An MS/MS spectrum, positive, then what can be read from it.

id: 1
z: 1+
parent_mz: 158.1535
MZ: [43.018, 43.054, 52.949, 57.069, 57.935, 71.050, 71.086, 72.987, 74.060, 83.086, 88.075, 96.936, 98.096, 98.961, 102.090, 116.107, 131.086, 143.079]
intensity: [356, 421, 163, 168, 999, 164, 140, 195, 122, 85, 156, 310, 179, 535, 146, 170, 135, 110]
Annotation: Ion formula probably C9H20NO+. Some main peaks are unassigned, so the spectrum may be mixed. RT = 8.0 min

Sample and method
Source: Homo sapiens
Acquired on: 6545 Q-TOF LC/MS
Method: reversed-phase LC
Dose: 5 uL injection
Project: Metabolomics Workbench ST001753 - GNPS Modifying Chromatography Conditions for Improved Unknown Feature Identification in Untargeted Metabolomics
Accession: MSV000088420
